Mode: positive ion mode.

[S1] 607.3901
439.2027=23 (C26H32O4P+)|495.2653=100 (C30H40O4P+)|551.3280=25 (C34H48O4P+)
Assignment: Likely formula C38H55O4P ([M+H]+, ion C38H56O4P+). Likely class: Organic phosphoric acids and derivatives. (p = 0.88). Retention time: 58.9 min.
Candidates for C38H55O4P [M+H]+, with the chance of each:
CC(C)(C)c1ccc(OP(=O)(Oc2ccc(C(C)(C)C)cc2C(C)(C)C)Oc2ccc(C(C)(C)C)cc2C(C)(C)C)cc1 (in silico), p=0.16
(2-tert-butylphenyl) bis(2,4-ditert-butylphenyl) phosphate, CC(C)(C)c1ccc(OP(=O)(Oc2ccccc2C(C)(C)C)Oc2ccc(C(C)(C)C)cc2C(C)(C)C)c(C(C)(C)C)c1, p=0.04
not listed, p=0.80

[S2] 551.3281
383.1407=11 (C22H24O4P+)|439.2031=51 (C26H32O4P+)|495.2655=100 (C30H40O4P+)|551.3288=7 (precursor)
Assignment: Tentatively bis(2,4-ditert-butylphenyl) phenyl phosphate, CC(C)(C)c1ccc(OP(=O)(Oc2ccccc2)Oc2ccc(C(C)(C)C)cc2C(C)(C)C)c(C(C)(C)C)c1 (C34H47O4P, [M+H]+). Likely class: Organic phosphoric acids and derivatives. (p = 0.54). Retention time: 58.7 min.
Candidates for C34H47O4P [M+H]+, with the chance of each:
bis(2,4-ditert-butylphenyl) phenyl phosphate, CC(C)(C)c1ccc(OP(=O)(Oc2ccccc2)Oc2ccc(C(C)(C)C)cc2C(C)(C)C)c(C(C)(C)C)c1, p=0.54
not listed, p=0.46

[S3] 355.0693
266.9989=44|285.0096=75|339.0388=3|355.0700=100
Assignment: Likely siloxane background ion. (p = 0.95). Retention time: 58.6 min.

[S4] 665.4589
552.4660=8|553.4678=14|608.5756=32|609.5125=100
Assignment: Ion formula probably C42H64O4P+. What was isolated is the M+2 isotope of that ion. Retention time: 58.7 min.

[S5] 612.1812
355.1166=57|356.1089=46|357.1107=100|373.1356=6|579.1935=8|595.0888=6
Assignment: Likely siloxane background ion. A better scan would help confirm this. (p = 0.93). Retention time: 58.6 min.

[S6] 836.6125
146.9817=100 (C2H5NaO4P+)|184.0733=31|467.2534=7 (C23H41NaO6P+)|631.5654=53|653.5469=87|777.5404=19 (C43H79NaO8P+)|836.6159=6 (precursor)
Assignment: Likely formula C46H88NO8P ([M+Na]+, ion C46H88NNaO8P+). Likely class: Glycerophospholipids. A better scan would help confirm this. (p = 0.79). Retention time: 59.1 min.

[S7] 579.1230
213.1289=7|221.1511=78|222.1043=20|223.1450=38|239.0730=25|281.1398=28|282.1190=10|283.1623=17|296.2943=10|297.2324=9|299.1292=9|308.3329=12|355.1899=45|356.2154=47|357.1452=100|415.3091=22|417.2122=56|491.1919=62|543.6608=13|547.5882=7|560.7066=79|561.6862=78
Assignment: Likely siloxane background ion. A better scan would help confirm this. (p = 0.93). Retention time: 58.7 min.

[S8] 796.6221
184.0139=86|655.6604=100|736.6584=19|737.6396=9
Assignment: Ion formula probably C46H87NO7P+. A better scan would help confirm this. Retention time: 58.8 min.

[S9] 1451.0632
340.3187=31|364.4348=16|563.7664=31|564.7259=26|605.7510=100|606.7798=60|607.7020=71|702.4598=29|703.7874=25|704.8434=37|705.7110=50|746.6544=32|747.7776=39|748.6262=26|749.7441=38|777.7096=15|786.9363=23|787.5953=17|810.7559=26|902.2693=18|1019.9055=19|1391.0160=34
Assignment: Ion formula probably C79H154NO17P2+. Some main peaks are unassigned, so the spectrum may be mixed. Retention time: 58.9 min.

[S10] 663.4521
439.2033=14 (C26H32O4P+)|495.2656=100 (C30H40O4P+)|551.3287=83 (C34H48O4P+)|607.3912=25 (C38H56O4P+)
Assignment: [M+H]+ of C42H63O4P; probably Tris(2,4-di-tert-butylphenyl)phosphate, CC(C)(C)c1ccc(OP(=O)(Oc2ccc(C(C)(C)C)cc2C(C)(C)C)Oc2ccc(C(C)(C)C)cc2C(C)(C)C)c(C(C)(C)C)c1 or a near isomer. Likely class: Organic phosphoric acids and derivatives. (p = 0.75). Retention time: 58.6 min.
Candidates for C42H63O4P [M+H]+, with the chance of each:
Tris(2,4-di-tert-butylphenyl)phosphate, CC(C)(C)c1ccc(OP(=O)(Oc2ccc(C(C)(C)C)cc2C(C)(C)C)Oc2ccc(C(C)(C)C)cc2C(C)(C)C)c(C(C)(C)C)c1, p=0.40
tris(3,5-ditert-butylphenyl) phosphate, CC(C)(C)c1cc(OP(=O)(Oc2cc(C(C)(C)C)cc(C(C)(C)C)c2)Oc2cc(C(C)(C)C)cc(C(C)(C)C)c2)cc(C(C)(C)C)c1, p=0.04
not listed, p=0.56

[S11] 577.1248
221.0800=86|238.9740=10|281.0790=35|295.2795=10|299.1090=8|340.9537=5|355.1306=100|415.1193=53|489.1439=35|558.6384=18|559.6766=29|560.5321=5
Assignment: Likely siloxane background ion. A better scan would help confirm this. (p = 0.93). Retention time: 58.7 min.

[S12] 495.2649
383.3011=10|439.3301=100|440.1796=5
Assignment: Ion formula C30H40O4P+; adduct and structure open. A better scan would help confirm this. Some main peaks are unassigned, so the spectrum may be mixed. Retention time: 58.8 min.

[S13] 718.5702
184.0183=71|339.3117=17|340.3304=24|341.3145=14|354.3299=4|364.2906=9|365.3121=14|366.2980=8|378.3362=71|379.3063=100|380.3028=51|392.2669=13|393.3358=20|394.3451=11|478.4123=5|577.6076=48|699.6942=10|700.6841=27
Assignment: Ion formula probably C40H81NO7P+. A better scan would help confirm this. Retention time: 59.1 min.

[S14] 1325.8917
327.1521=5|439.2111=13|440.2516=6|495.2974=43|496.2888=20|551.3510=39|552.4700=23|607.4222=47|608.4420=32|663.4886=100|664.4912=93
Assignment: Ion formula probably C84H127O8P2+. This ion alone may not settle the call. Some main peaks are unassigned, so the spectrum may be mixed. Retention time: 58.8 min.

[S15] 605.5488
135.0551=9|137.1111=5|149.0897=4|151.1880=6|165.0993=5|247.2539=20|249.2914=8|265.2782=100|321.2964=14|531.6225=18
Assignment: Ion formula C39H73O4+; adduct and structure open. A better scan would help confirm this. Some main peaks are unassigned, so the spectrum may be mixed. Retention time: 58.8 min.

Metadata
Organism: Homo sapiens
Acquired on: LTQ Orbitrap Velos
Material: Calu-3 2B4 cells
Time: 12 hours
Method: lipidomics, positive mode
Treatment: MERS-CoV expressing RFP infection
Data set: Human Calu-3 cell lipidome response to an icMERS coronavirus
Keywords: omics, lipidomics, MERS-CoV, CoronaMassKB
